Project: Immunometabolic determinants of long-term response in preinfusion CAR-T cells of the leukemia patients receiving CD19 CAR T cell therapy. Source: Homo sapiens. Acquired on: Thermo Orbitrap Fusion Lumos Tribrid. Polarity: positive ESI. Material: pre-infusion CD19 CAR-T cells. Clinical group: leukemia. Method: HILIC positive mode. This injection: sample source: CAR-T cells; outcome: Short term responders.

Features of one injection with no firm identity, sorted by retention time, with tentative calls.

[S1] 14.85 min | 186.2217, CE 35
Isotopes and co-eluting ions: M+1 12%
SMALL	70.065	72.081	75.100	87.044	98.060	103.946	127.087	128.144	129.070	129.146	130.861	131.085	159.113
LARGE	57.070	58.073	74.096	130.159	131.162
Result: Ion formula C12H28N+; adduct and structure open. Much of the strong signal is not assigned to this ion.

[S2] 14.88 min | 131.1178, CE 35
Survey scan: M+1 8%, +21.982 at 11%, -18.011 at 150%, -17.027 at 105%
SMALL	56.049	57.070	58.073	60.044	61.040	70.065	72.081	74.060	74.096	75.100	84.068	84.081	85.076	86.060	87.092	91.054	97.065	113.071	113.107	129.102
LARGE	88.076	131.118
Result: Likely 1-Piperazineethanol, OCCN1CCNCC1 (C6H14N2O, [M+H]+). Class: Diazinanes. Confidence 0.87.
Candidates for C6H14N2O [M+H]+, with the chance of each: 0.87 1-Piperazineethanol, OCCN1CCNCC1; 0.13 none of these
Annotated peaks: 56.049: C3H6N+ loss of C3H9NO; 57.070: C4H9+ loss of C2H6N2O; 60.044: C2H6NO+ loss of C4H9N; 70.065: C4H8N+ loss of C2H7NO; 72.081: C4H10N+ loss of C2H5NO; 74.060: C3H8NO+ loss of C3H7N; 74.096: C4H12N+ loss of C2H3NO; 84.081: C5H10N+ loss of CH5NO; 85.076: C4H9N2+ loss of C2H6O; 86.060: C4H8NO+ loss of C2H7N; 87.092: C4H11N2+ loss of C2H4O; 88.076: C4H10NO+ loss of C2H5N; 113.107: C6H13N2+ loss of H2O; 131.118: C6H15N2O+ (precursor)

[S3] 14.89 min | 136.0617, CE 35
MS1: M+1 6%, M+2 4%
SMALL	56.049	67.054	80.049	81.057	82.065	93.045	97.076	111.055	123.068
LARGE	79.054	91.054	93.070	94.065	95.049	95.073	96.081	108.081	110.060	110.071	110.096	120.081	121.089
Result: Ion formula C5H6N5+; adduct and structure open. A better scan would help confirm this. Much of the strong signal is not assigned to this ion.

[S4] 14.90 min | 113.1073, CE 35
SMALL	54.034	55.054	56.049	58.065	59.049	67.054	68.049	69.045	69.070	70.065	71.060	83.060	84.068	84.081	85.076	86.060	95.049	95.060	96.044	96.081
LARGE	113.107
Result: Ion formula C6H13N2+; adduct and structure open. Confidence 1.00. The spectrum may be mixed.
Annotated peaks: 54.034: C3H4N+ loss of C3H9N; 55.054: C4H7+ loss of C2H6N2; 56.049: C3H6N+ loss of C3H7N; 58.065: C3H8N+ loss of C3H5N; 67.054: C5H7+ loss of CH6N2; 68.049: C4H6N+ loss of C2H7N; 69.045: C3H5N2+ loss of C3H8; 69.070: C5H9+ loss of CH4N2; 70.065: C4H8N+ loss of C2H5N; 71.060: C3H7N2+ loss of C3H6; 83.060: C4H7N2+ loss of C2H6; 84.081: C5H10N+ loss of CH3N; 85.076: C4H9N2+ loss of C2H4; 96.081: C6H10N+ loss of NH3; 113.107: C6H13N2+ (precursor)

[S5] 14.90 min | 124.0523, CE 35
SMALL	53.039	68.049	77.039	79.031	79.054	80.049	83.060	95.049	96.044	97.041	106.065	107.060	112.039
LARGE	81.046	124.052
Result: Neutral losses: HNCO to 81.046. Fragments with one fitting formula: 96.044 C5H6NO+, 95.049 C6H7O+, 80.049 C5H6N+, 79.054 C6H7+, 53.039 C4H5+. No confident formula. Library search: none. The spectrum may be mixed.

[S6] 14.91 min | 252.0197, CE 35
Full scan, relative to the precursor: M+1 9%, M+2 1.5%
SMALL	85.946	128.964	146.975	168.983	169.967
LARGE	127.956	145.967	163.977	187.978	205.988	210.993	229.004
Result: Reads as inorganic or metal-containing ion. Confidence 0.80.

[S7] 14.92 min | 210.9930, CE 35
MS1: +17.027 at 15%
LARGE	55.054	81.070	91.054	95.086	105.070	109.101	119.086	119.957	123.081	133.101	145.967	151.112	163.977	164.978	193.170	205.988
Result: Reads as inorganic or metal-containing ion. A better scan would help confirm this. Confidence 0.78.

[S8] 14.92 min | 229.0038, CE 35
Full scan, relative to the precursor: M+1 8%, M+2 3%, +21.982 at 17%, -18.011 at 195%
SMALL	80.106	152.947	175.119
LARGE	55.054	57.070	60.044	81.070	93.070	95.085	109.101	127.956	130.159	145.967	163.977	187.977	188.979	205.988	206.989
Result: Reads as inorganic or metal-containing ion. A better scan would help confirm this. Confidence 0.78.

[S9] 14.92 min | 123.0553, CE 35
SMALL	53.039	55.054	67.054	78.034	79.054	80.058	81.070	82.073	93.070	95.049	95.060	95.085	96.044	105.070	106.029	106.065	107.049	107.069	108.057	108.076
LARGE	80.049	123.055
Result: Tentatively Nicotinamide, NC(=O)c1cccnc1 (C6H6N2O, [M+H]+). Confidence 0.51. The spectrum may be mixed.
Candidates for C6H6N2O [M+H]+, with the chance of each: 0.51 Nicotinamide, NC(=O)c1cccnc1; 0.49 none of these
Annotated peaks: 53.039: C4H5+ loss of C2H2N2O; 55.054: C4H7+ loss of C2N2O; 67.054: C5H7+ loss of CN2O; 78.034: C5H4N+ loss of CH3NO; 80.049: C5H6N+ loss of HNCO; 95.060: C5H7N2+ loss of CO; 96.044: C5H6NO+ loss of HCN; 106.029: C6H4NO+ loss of NH3; 123.055: C6H7N2O+ (precursor)

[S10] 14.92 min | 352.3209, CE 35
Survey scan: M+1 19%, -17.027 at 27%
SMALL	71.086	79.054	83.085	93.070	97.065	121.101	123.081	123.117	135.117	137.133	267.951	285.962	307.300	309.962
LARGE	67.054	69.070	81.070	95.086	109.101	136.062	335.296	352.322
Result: Ion formula C22H42NO2+; adduct and structure open. Confidence 1.00.
Annotated peaks: 67.054: C5H7+; 69.070: C5H9+; 71.086: C5H11+; 79.054: C6H7+; 81.070: C6H9+; 83.085: C6H11+; 93.070: C7H9+; 95.086: C7H11+; 97.065: C6H9O+; 109.101: C8H13+; 121.101: C9H13+; 123.081: C8H11O+; 123.117: C9H15+; 135.117: C10H15+; 137.133: C10H17+; 307.300: C21H39O+ loss of CH3NO; 352.322: C22H42NO2+ (precursor)

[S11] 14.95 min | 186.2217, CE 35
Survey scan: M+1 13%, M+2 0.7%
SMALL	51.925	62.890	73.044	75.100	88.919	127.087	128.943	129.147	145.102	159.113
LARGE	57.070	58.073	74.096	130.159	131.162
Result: Ion formula C12H28N+; adduct and structure open. Much of the strong signal is not assigned to this ion.

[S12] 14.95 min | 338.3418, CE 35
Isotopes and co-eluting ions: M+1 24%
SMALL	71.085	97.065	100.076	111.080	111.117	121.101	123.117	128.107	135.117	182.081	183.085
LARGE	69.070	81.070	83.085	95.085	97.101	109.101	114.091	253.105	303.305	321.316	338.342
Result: C22H44NO+; most likely C22H43NO as [M+H]+. No structure assigned. Confidence 0.89.
Annotated peaks: 69.070: C5H9+; 71.085: C5H11+; 81.070: C6H9+; 83.085: C6H11+; 95.085: C7H11+; 97.065: C6H9O+; 97.101: C7H13+; 100.076: C5H10NO+; 109.101: C8H13+; 111.080: C7H11O+; 111.117: C8H15+; 114.091: C6H12NO+; 121.101: C9H13+; 123.117: C9H15+; 128.107: C7H14NO+; 135.117: C10H15+; 303.305: C22H39+ loss of H2O + NH3; 321.316: C22H41O+ loss of NH3; 338.342: C22H44NO+ (precursor)

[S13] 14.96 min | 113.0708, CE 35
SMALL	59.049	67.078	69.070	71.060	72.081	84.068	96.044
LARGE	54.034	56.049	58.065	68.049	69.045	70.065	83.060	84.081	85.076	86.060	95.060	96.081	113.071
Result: C5H9N2O+; most likely C5H8N2O as [M+H]+. No structure assigned. Confidence 0.83. The spectrum may be mixed.
Annotated peaks: 54.034: C3H4N+ loss of C2H5NO; 56.049: C3H6N+ loss of C2H3NO; 58.065: C3H8N+ loss of C2HNO; 59.049: C3H7O+ loss of C2H2N2; 68.049: C4H6N+ loss of CH3NO; 69.045: C3H5N2+ loss of C2H4O; 70.065: C4H8N+ loss of HNCO; 71.060: C3H7N2+ loss of C2H2O; 83.060: C4H7N2+ loss of CH2O; 85.076: C4H9N2+ loss of CO; 86.060: C4H8NO+ loss of HCN; 95.060: C5H7N2+ loss of H2O; 96.044: C5H6NO+ loss of NH3; 113.071: C5H9N2O+ (precursor)

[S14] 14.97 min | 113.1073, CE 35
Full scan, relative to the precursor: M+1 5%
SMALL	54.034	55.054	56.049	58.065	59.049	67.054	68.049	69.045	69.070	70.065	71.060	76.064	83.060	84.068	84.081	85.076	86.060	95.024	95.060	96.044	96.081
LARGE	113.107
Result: Ion formula C6H13N2+; adduct and structure open. Confidence 1.00.
Annotated peaks: 54.034: C3H4N+ loss of C3H9N; 55.054: C4H7+ loss of C2H6N2; 56.049: C3H6N+ loss of C3H7N; 58.065: C3H8N+ loss of C3H5N; 67.054: C5H7+ loss of CH6N2; 68.049: C4H6N+ loss of C2H7N; 69.045: C3H5N2+ loss of C3H8; 69.070: C5H9+ loss of CH4N2; 70.065: C4H8N+ loss of C2H5N; 71.060: C3H7N2+ loss of C3H6; 83.060: C4H7N2+ loss of C2H6; 84.081: C5H10N+ loss of CH3N; 85.076: C4H9N2+ loss of C2H4; 96.081: C6H10N+ loss of NH3; 113.107: C6H13N2+ (precursor)

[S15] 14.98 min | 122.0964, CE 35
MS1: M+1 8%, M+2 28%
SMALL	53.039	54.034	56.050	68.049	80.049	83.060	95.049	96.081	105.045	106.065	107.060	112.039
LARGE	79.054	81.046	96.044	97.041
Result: Ion formula C8H12N+; adduct and structure open. A better scan would help confirm this. Much of the strong signal is not assigned to this ion.

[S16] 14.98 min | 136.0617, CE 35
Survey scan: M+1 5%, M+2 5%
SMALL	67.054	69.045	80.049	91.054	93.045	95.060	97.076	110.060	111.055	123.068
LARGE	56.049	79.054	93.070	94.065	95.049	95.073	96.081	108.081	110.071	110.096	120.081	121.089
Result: Ion formula C5H6N5+; adduct and structure open. A better scan would help confirm this. Much of the strong signal is not assigned to this ion.

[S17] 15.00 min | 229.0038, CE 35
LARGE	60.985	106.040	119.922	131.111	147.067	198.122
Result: Reads as inorganic or metal-containing ion. A better scan would help confirm this. Confidence 0.78.

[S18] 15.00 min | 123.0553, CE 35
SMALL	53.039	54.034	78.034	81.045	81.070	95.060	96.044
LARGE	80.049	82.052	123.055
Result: [M+H]+ of C6H6N2O; a weak lead is Nicotinamide, NC(=O)c1cccnc1 or something close to it. Confidence 0.68. The spectrum may be mixed.
Candidates for C6H6N2O [M+H]+, with the chance of each: 0.44 Nicotinamide, NC(=O)c1cccnc1; 0.56 none of these
Annotated peaks: 54.034: C3H4N+ loss of C3H3NO; 80.049: C5H6N+ loss of HNCO; 81.045: C4H5N2+ loss of C2H2O; 95.060: C5H7N2+ loss of CO; 96.044: C5H6NO+ loss of HCN; 123.055: C6H7N2O+ (precursor)

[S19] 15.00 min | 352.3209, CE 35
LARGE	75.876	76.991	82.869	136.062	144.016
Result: Best ion formula, uncertain: C22H42NO2+. Much of the strong signal is not assigned to this ion.
